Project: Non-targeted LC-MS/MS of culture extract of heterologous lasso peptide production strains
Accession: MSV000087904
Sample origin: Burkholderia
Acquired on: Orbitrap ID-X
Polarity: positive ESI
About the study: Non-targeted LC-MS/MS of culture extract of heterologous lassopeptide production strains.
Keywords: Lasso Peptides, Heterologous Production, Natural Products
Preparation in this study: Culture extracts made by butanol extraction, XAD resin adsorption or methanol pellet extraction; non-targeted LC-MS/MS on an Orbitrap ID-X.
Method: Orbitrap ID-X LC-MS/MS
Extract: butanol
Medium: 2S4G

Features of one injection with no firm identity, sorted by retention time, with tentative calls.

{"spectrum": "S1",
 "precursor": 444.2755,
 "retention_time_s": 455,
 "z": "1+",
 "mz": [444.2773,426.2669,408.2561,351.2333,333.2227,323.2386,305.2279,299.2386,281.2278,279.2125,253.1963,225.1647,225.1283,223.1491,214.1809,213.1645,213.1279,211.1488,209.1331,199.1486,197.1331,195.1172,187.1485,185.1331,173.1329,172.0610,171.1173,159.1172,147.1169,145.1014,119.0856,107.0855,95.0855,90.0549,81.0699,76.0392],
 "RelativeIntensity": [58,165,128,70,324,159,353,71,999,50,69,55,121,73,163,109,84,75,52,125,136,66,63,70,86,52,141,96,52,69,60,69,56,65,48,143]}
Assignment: Tentative composition C26H38NO5+.

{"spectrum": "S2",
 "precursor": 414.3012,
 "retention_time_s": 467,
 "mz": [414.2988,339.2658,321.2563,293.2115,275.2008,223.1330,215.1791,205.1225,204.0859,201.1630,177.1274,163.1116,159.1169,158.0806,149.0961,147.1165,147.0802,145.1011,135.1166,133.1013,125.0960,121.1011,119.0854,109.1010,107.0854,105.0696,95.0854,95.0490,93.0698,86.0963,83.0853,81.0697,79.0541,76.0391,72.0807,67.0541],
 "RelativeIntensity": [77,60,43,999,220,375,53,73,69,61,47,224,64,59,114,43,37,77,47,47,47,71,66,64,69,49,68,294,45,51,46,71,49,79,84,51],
 "annotation": ["C26H40NO3+ precursor","","","C18H29O3+","C18H27O2+","C13H19O3+","C16H23+","C13H17O2+","","C15H21+","C12H17O+","C11H15O+","C12H15+","C7H12NO3+","C10H13O+","C11H15+","","C11H13+","C10H15+","C10H13+","C8H13O+","C9H13+","C9H11+","C8H13+","C8H11+","C8H9+","C7H11+","C6H7O+","C7H9+","C5H12N+","C6H11+","C6H9+","C6H7+","C2H6NO2+","C4H10N+","C5H7+"]}
Assignment: Tentative composition C26H40NO3+. Confidence 0.88.

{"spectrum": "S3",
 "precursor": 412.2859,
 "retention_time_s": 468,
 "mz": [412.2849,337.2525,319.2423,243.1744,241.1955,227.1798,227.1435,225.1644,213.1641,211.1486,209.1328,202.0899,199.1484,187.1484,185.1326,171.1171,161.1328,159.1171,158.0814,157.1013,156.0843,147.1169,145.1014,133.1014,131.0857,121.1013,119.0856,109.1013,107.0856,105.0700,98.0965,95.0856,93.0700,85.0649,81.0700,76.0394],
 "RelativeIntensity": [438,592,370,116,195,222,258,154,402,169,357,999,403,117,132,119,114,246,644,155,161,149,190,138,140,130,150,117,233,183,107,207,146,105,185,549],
 "annotation": ["C26H38NO3+ precursor","C24H33O+","C24H31+","C17H23O+","C18H25+","C17H23+","C16H19O+","C17H21+","C16H21+","C16H19+","C16H17+","","C15H19+","C14H19+","C14H17+","C13H15+","C12H17+","C12H15+","C7H12NO3+","C12H13+","","C11H15+","C11H13+","C10H13+","C10H11+","C9H13+","C9H11+","C8H13+","C8H11+","C8H9+","C6H12N+","C7H11+","C7H9+","C5H9O+","C6H9+","C2H6NO2+"]}
Assignment: Ion C26H38NO3+, likely [M+H-2H2O]+ of C26H41NO5; structure open. Class: Steroids and steroid derivatives. Confidence 0.88.

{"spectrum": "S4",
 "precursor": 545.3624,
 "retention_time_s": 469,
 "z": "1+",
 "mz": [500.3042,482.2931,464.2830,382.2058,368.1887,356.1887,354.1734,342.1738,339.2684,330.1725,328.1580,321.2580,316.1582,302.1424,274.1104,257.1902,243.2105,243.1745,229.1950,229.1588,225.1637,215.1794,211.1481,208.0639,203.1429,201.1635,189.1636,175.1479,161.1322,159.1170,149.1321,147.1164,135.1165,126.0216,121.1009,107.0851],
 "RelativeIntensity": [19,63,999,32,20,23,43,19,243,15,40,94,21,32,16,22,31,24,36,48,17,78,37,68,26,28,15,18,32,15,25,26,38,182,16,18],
 "annotation": ["","C26H44NO5S+","C26H42NO4S+","","","","","","","","","C16H37N2O2S+","","","","","","","","C16H21O+","","C16H23+","","C7H14NO4S+","","","","","","","","","","C2H8NO3S+","",""]}
Assignment: Ion C28H53N2O6S+, likely [M+NH4]+ of C28H49NO6S; structure open. Class: Steroids and steroid derivatives. Confidence 0.89.
Possible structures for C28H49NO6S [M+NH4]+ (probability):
  CCOC1CCC2(C)C(C1)CC(O)C1C2CCC2(C)C(C(C)CCC(=O)NCCS(=O)(=O)O)CCC12 7%
  CCOC1CC2CC(O)CCC2(C)C2CCC3(C)C(C(C)CCC(=O)NCCS(=O)(=O)O)CCC3C12 6%
  CCOS(=O)(=O)CCNC(=O)CCC(C)C1CCC2C3C(O)CC4CC(O)CCC4(C)C3CCC12C 5%
  COC1CCC2(C)C(C1)CC(OC)C1C2CCC2(C)C(C(C)CCC(=O)NCCS(=O)(=O)O)CCC12 3%
  other 79%

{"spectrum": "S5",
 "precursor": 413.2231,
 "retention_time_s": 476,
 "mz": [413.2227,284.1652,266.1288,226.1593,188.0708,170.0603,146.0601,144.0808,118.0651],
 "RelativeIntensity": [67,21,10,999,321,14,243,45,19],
 "annotation": ["C27H29N2O2+ precursor","","","C16H20N+","C11H10NO2+","","C9H8NO+","C10H10N+",""]}
Assignment: Ion C27H29N2O2+, likely [M+H]+ of C27H28N2O2; structure open. Confidence 0.71.
Possible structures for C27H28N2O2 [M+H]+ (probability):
  O=C(O)C(Cc1c[nH]c2ccccc12)NCCCC(c1ccccc1)c1ccccc1 (in silico) 16%
  other 84%

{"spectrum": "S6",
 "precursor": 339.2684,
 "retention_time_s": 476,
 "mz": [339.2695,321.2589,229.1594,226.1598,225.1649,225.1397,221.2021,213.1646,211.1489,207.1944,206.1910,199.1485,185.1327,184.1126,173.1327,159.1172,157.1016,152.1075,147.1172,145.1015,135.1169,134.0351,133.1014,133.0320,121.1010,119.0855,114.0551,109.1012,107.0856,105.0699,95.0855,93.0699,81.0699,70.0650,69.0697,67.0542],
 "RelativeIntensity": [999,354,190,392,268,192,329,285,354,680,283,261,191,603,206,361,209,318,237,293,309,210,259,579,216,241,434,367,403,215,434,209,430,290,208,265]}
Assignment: Small ions: 173.1327 C13H17+, 159.1172 C12H15+, 157.1016 C12H13+, 147.1172 C11H15+, 145.1015 C11H13+, 135.1169 C10H15+, 133.1014 C10H13+, 121.1010 C9H13+, 119.0855 C9H11+, 114.0551 C5H8NO2+, 109.1012 C8H13+, 107.0856 C8H11+, 105.0699 C8H9+, 95.0855 C7H11+, 93.0699 C7H9+, 81.0699 C6H9+, 70.0650 C4H8N+, 69.0697 C5H9+, 67.0542 C5H7+.

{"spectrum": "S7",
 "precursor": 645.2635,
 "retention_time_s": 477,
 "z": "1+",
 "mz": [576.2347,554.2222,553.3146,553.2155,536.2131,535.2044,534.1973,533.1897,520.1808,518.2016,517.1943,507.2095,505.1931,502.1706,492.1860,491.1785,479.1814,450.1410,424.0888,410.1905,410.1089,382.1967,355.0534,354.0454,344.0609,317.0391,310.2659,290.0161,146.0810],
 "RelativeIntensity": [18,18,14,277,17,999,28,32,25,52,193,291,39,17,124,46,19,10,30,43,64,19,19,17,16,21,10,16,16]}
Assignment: Tentative formulas, best first: C30H42N2NaO12+ 0.15.

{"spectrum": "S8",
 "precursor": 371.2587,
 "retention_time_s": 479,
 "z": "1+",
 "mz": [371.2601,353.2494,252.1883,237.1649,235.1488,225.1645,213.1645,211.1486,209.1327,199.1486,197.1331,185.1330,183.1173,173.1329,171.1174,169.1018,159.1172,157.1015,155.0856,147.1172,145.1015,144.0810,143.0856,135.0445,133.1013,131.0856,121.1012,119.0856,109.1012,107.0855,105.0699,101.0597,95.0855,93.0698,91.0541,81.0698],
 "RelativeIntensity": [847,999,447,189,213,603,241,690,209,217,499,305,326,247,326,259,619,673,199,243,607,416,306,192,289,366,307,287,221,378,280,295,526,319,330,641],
 "annotation": ["C24H35O3+ precursor","","C19H24+•","","","C17H21+","C16H21+","C16H19+","C16H17+","C15H19+","C15H17+","C14H17+","C14H15+","C13H17+","C13H15+","C13H13+","C12H15+","C12H13+","C12H11+","C11H15+","C11H13+","","C11H11+","C8H7O2+","C10H13+","C10H11+","C9H13+","C9H11+","C8H13+","C8H11+","C8H9+","C5H9O2+","C7H11+","C7H9+","C7H7+","C6H9+"]}
Assignment: Ion C24H35O3+, likely [M+H-2H2O]+ of C24H38O5; structure open. Class: Steroids and steroid derivatives. Confidence 0.76.
Possible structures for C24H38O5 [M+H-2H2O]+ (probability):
  CC(CCC(=O)O)C1CCC2C3C(=CC(O)C12C)C1(C)CCC(O)CC1CC3O 12%
  CC(CCC(=O)O)C1CCC2C3C(=O)C(O)C4CC(O)CCC4(C)C3CCC12C 10%
  CC(CCC(=O)O)C1CCC2C3C(O)C=C4CC(O)CCC4(C)C3C(O)CC12C 3%
  other 75%

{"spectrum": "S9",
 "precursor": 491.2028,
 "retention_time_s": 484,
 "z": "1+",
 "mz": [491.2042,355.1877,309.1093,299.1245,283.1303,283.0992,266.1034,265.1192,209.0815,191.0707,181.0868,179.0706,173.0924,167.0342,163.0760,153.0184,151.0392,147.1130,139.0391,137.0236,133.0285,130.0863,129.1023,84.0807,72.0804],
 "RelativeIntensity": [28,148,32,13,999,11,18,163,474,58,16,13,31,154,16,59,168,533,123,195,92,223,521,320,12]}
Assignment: Small ions: 147.1130 C6H15N2O2+, 139.0391 C7H7O3+, 130.0863 C6H12NO2+, 129.1023 C6H13N2O+, 84.0807 C5H10N+.

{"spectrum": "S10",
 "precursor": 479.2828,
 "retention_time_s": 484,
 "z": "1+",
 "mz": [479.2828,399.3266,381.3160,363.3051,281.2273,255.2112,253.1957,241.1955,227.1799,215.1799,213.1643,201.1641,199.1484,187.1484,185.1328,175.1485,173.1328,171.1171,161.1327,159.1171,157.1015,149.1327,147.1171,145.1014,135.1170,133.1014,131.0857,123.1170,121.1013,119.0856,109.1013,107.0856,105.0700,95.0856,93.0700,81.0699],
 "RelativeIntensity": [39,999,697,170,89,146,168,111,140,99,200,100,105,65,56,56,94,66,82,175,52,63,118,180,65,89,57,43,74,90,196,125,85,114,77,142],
 "annotation": ["C27H43O5S+ precursor","C27H43O2+","C27H41O+","","C21H29+","C19H27+","C19H25+","C18H25+","C17H23+","C16H23+","C16H21+","C15H21+","C15H19+","C14H19+","C14H17+","C13H19+","C13H17+","C13H15+","C12H17+","C12H15+","C12H13+","C11H17+","C11H15+","C11H13+","C10H15+","C10H13+","C10H11+","C9H15+","C9H13+","C9H11+","C8H13+","C8H11+","C8H9+","C7H11+","C7H9+","C6H9+"]}
Assignment: Ion C27H43O5S+, likely [M+H-2H2O]+ of C27H46O7S; structure open. Class: Steroids and steroid derivatives. Confidence 0.82.

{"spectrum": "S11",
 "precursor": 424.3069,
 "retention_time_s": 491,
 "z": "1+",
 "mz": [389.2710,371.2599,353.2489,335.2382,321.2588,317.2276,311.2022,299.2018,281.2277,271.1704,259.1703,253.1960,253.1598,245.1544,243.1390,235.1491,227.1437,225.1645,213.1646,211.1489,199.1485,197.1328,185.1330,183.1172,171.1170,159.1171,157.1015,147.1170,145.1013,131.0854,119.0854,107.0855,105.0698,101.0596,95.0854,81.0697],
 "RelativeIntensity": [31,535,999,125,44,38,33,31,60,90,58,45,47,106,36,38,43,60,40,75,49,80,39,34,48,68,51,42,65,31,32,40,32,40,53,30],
 "annotation": ["","","C24H33O2+","C24H31O+","","","","","C21H29+","","","","","","","","C16H19O+","C17H21+","C16H21+","C16H19+","C15H19+","C15H17+","","","C13H15+","C12H15+","C12H13+","C11H15+","C11H13+","","","C8H11+","","C5H9O2+","C7H11+",""]}
Assignment: Tentatively 3-Dehydrocholic acid, CC(CCC(=O)O)C1CCC2C3C(O)CC4CC(=O)CCC4(C)C3CC(O)C12C (C24H38O5, [M+NH4]+). Class: Steroids and steroid derivatives. Confidence 0.51.
Possible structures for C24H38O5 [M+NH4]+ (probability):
  3-Dehydrocholic acid, CC(CCC(=O)O)C1CCC2C3C(O)CC4CC(=O)CCC4(C)C3CC(O)C12C 51%
  6alpha,7alpha-Dihydroxy-3-oxo-5beta-cholan-24-oic Acid, CC(CCC(=O)O)C1CCC2C3C(O)C(O)C4CC(=O)CCC4(C)C3CCC12C 6%
  6beta,12alpha-Dihydroxy-3-oxo-5beta-cholan-24-oic Acid, CC(CCC(=O)O)C1CCC2C3CC(O)C4CC(=O)CCC4(C)C3CC(O)C12C 5%
  CC(CCC(=O)O)C1CCC2C3CCC4CC(O)CC(=O)C4(C)C3CC(O)C12C 5%
  other 33%

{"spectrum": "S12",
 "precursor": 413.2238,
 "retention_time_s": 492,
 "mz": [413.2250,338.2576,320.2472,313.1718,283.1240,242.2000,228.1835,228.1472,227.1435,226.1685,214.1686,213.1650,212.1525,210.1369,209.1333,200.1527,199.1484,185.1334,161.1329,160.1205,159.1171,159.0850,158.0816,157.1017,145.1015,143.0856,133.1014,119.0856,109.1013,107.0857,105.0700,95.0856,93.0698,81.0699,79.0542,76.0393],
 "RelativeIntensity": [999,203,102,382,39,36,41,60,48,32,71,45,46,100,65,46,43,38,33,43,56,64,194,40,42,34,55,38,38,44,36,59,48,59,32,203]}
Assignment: Small ions: 161.1329 C12H17+, 159.1171 C12H15+, 158.0816 C7H12NO3+, 157.1017 C12H13+, 145.1015 C11H13+, 143.0856 C11H11+, 133.1014 C10H13+, 119.0856 C9H11+, 109.1013 C8H13+, 107.0857 C8H11+, 105.0700 C8H9+, 95.0856 C7H11+, 93.0698 C7H9+, 81.0699 C6H9+, 79.0542 C6H7+, 76.0393 C2H6NO2+.

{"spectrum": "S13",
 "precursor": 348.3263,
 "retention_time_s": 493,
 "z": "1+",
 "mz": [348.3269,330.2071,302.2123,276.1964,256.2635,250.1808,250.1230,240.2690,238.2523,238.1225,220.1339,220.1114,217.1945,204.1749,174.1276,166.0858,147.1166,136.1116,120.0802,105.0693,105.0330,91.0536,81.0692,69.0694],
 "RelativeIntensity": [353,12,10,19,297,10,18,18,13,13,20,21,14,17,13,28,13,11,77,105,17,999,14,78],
 "annotation": ["C23H42NO+ precursor","","","","C16H34NO+","","","","","","","","","","","","","","C8H10N+","C8H9+","","C7H7+","","C5H9+"]}
Assignment: Ion C23H42NO+, likely [M]+ of C23H42NO; structure open. Class: Benzene and substituted derivatives. Confidence 0.87.
Possible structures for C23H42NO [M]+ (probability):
  CCCCCCCCCCCCC(O)C[N+](C)(C)Cc1ccccc1 (in silico) 16%
  other 84%

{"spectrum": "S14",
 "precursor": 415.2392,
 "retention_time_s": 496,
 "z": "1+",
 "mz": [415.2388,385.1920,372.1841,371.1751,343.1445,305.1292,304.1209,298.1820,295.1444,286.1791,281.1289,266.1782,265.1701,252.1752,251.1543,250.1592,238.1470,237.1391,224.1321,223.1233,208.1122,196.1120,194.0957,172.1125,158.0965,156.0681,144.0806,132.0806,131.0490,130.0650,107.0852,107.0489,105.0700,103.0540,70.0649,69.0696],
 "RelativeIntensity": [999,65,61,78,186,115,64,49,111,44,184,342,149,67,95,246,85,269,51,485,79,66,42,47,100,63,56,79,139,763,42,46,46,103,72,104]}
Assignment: Tentative formulas, best first: C27H31N2O2+ 0.33. Small ions: 172.1125 C12H14N+, 158.0965 C11H12N+, 144.0806 C10H10N+, 132.0806 C9H10N+, 130.0650 C9H8N+, 107.0852 C8H11+, 107.0489 C7H7O+, 105.0700 C8H9+, 103.0540 C8H7+, 70.0649 C4H8N+, 69.0696 C5H9+.

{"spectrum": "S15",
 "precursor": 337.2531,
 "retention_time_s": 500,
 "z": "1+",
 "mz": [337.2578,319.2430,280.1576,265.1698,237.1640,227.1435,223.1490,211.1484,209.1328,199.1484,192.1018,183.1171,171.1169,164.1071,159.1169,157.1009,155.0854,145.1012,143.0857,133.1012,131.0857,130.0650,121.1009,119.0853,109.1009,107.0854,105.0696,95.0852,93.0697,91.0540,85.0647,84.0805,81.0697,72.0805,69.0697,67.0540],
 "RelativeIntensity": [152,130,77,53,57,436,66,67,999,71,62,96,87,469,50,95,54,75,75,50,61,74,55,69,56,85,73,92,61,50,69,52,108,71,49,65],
 "annotation": ["","C24H31+","","","C18H21+","C16H19O+","C17H19+","C16H19+","C16H17+","C15H19+","","C14H15+","C13H15+","","C12H15+","C12H13+","C12H11+","C11H13+","C11H11+","C10H13+","C10H11+","","C9H13+","C9H11+","C8H13+","C8H11+","C8H9+","C7H11+","C7H9+","C7H7+","C5H9O+","","C6H9+","","C5H9+","C5H7+"]}
Assignment: Tentative composition C24H33O+. Confidence 0.80.

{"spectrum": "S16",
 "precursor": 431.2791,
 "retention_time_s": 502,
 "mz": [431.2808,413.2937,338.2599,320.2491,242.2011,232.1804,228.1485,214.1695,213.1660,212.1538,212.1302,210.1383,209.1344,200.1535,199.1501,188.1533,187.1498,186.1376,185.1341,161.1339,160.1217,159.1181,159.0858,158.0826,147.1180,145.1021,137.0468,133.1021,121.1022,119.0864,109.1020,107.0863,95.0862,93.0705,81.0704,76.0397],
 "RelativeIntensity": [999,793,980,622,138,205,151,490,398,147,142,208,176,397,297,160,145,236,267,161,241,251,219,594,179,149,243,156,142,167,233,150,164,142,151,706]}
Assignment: Small ions: 95.0862 C7H11+, 93.0705 C7H9+, 81.0704 C6H9+, 76.0397 C2H6NO2+.
